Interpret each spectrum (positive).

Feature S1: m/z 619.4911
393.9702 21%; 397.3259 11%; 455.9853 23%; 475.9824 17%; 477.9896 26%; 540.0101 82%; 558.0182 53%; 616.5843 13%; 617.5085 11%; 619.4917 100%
Ion formula C36H68NaO6+; adduct and structure open. A better scan would help confirm this. Much of the strong signal is not assigned to this ion. Observed at 754 s.

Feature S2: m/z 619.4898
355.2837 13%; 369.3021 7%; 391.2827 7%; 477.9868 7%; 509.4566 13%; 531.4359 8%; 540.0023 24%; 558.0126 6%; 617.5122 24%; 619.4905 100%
Ion formula C36H68NaO6+; adduct and structure open. Observed at 759 s.

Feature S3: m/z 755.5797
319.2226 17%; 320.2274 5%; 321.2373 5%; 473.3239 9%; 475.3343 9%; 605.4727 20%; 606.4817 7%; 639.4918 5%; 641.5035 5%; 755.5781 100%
Ion formula probably C45H80NaO7+. Observed at 741 s.
Peak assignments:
  755.5781 C45H80NaO7+ (precursor)
  639.4918 C39H68NaO5+
  605.4727 C35H66NaO6+
  319.2226 C18H32NaO3+

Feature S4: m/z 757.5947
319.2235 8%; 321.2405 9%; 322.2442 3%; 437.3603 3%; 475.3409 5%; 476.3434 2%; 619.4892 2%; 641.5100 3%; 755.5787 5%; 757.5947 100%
Ion formula probably C45H82NaO7+. Observed at 770 s.
Peak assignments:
  757.5947 C45H82NaO7+ (precursor)
  641.5100 C39H70NaO5+
  475.3409 C29H47O5+
  319.2235 C18H32NaO3+

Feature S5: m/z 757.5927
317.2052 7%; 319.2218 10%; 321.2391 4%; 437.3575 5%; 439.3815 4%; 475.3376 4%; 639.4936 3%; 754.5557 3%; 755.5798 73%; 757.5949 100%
Ion formula probably C45H82NaO7+. A better scan would help confirm this. Observed at 750 s.

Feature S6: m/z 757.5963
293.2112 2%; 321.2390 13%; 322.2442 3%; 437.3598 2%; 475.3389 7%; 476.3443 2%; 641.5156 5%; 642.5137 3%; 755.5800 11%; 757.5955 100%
Ion formula probably C45H82NaO7+. Observed at 762 s.
Peak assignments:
  757.5955 C45H82NaO7+ (precursor)
  321.2390 C18H34NaO3+
  293.2112 C18H29O3+

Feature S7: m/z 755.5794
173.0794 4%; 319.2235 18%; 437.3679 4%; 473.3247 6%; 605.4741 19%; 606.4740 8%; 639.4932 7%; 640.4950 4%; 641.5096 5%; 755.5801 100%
Ion formula probably C45H80NaO7+. Observed at 738 s.
Peak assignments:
  755.5801 C45H80NaO7+ (precursor)
  639.4932 C39H68NaO5+
  319.2235 C18H32NaO3+

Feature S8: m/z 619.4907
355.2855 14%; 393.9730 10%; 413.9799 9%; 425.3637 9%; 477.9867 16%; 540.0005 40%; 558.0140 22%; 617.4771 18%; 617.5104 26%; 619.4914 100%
Ion formula C36H68NaO6+; adduct and structure open. Observed at 756 s.

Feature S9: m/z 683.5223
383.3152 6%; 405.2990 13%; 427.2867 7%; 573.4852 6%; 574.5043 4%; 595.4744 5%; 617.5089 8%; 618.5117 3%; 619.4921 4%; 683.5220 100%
Ion formula probably C41H72NaO6+. Observed at 757 s.
Peak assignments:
  683.5220 C41H72NaO6+ (precursor)
  617.5089 C37H70NaO5+ (loss of C4H2O)
  574.5043 C39H67NaO+•
  405.2990 C25H41O4+
  383.3152 C23H43O4+

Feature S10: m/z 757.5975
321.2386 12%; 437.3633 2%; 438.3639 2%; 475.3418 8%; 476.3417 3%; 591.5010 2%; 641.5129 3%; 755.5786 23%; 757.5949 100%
Ion formula C45H82NaO7+; adduct and structure open. Observed at 761 s.

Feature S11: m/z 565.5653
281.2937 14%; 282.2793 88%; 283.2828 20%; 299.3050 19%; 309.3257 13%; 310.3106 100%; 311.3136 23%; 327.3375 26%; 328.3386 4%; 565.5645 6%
[M+H]+ of C36H72N2O2; probably N-[2-(hexadecanoylamino)ethyl]octadecanamide, CCCCCCCCCCCCCCCCCC(=O)NCCNC(=O)CCCCCCCCCCCCCCC or a near isomer. Likely class: Fatty Acyls. Observed at 787 s.
Candidates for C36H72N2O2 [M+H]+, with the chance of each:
  73% N-[2-(hexadecanoylamino)ethyl]octadecanamide, CCCCCCCCCCCCCCCCCC(=O)NCCNC(=O)CCCCCCCCCCCCCCC
  27% something else
Peak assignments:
  565.5645 C36H73N2O2+ (precursor)
  327.3375 C20H43N2O+
  310.3106 C20H40NO+
  309.3257 C20H41N2+
  299.3050 C18H39N2O+
  282.2793 C18H36NO+
  281.2937 C18H37N2+

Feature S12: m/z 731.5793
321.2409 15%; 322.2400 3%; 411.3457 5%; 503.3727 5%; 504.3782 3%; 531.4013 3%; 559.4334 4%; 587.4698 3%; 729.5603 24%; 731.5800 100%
Ion formula probably C43H80NaO7+. Observed at 758 s.

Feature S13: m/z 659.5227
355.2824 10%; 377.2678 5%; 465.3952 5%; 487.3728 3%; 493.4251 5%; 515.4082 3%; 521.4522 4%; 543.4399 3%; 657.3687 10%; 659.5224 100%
Ion formula C39H72NaO6+; adduct and structure open. A better scan would help confirm this. Observed at 785 s.

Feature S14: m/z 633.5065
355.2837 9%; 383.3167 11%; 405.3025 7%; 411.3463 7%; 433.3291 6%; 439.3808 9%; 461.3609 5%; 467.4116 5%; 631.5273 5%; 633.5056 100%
Ion formula C37H70NaO6+; adduct and structure open. Observed at 777 s.

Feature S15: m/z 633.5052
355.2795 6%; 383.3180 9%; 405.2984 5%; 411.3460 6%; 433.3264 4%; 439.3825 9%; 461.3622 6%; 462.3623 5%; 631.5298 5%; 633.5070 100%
Ion formula C37H70NaO6+; adduct and structure open. A better scan would help confirm this. Observed at 779 s.

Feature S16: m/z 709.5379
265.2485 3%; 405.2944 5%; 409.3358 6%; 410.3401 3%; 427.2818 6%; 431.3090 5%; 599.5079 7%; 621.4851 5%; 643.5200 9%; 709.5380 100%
Ion formula probably C43H74NaO6+. A better scan would help confirm this. Observed at 761 s.

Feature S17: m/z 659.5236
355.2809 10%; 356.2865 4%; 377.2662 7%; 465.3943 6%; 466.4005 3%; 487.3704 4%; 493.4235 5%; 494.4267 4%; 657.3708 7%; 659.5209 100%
Ion formula probably C39H72NaO6+. Observed at 783 s.
Peak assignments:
  659.5209 C39H72NaO6+ (precursor)
  465.3943 C29H53O4+
  355.2809 C19H40NaO4+

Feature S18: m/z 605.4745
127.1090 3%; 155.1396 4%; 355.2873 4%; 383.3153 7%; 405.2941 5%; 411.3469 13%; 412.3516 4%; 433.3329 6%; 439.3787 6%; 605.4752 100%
Ion formula C35H66NaO6+; adduct and structure open. A better scan would help confirm this. Observed at 733 s.

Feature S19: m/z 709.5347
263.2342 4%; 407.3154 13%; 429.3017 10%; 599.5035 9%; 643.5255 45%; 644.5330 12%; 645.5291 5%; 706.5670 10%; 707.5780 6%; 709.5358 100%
Ion formula probably C43H74NaO6+. Observed at 755 s.
Peak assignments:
  709.5358 C43H74NaO6+ (precursor)
  599.5035 C39H67O4+
  407.3154 C25H43O4+
  263.2342 C16H32NaO+

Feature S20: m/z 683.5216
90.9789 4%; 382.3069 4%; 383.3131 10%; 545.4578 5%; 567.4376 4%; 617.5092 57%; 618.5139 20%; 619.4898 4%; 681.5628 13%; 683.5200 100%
Ion formula probably C41H72NaO6+. Observed at 751 s.
Peak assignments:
  683.5200 C41H72NaO6+ (precursor)
  567.4376 C35H60NaO4+
  545.4578 C35H61O4+
  90.9789 C3NaO2+

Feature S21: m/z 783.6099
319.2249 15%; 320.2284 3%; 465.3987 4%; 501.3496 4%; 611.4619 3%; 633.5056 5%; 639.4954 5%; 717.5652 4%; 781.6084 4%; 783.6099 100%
Ion formula probably C47H84NaO7+. Observed at 776 s.
Peak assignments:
  639.4954 C39H68NaO5+
  611.4619 C37H64NaO5+

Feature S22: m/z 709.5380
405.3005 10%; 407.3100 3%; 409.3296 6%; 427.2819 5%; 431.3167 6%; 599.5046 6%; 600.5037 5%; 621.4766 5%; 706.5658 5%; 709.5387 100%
Ion formula probably C43H74NaO6+. Observed at 759 s.
Peak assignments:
  709.5387 C43H74NaO6+ (precursor)
  599.5046 C39H67O4+
  431.3167 C27H43O4+
  405.3005 C25H41O4+

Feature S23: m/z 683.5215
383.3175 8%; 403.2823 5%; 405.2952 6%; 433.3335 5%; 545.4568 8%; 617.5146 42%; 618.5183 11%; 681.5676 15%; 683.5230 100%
Ion formula probably C41H72NaO6+. Observed at 750 s.
Peak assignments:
  683.5230 C41H72NaO6+ (precursor)
  617.5146 C39H69O5+ (loss of C2H3NaO)
  545.4568 C35H61O4+
  405.2952 C23H42NaO4+

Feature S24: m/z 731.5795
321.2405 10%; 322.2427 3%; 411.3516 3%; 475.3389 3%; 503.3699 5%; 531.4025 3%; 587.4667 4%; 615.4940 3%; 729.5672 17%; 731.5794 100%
Ion formula probably C43H80NaO7+. Observed at 759 s.

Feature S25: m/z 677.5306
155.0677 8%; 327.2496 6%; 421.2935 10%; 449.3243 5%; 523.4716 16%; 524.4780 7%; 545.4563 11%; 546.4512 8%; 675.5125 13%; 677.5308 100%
Ion formula probably C39H74NaO7+. Observed at 754 s.
Peak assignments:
  677.5308 C39H74NaO7+ (precursor)
  523.4716 C33H63O4+
  449.3243 C25H46NaO5+
  421.2935 C23H42NaO5+
  327.2496 C17H36NaO4+
  155.0677 C6H12NaO3+

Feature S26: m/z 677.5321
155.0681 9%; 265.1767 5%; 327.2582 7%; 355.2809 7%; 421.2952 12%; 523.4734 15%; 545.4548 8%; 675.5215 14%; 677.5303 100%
Ion formula probably C39H74NaO7+. Observed at 753 s.
Peak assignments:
  677.5303 C39H74NaO7+ (precursor)
  545.4548 C33H62NaO4+
  523.4734 C33H63O4+
  355.2809 C19H40NaO4+
  265.1767 C14H26NaO3+
  155.0681 C6H12NaO3+

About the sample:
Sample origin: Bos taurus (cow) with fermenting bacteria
Acquired on: maXis
Sample: material: organic milk; method: C18 reverse phase, positive ESI, maXis Impact; brand: Horizon; extract: ethanol-water (9:1)
Study: Sytem wide MS class 2018 Food group 4 milk yogurt
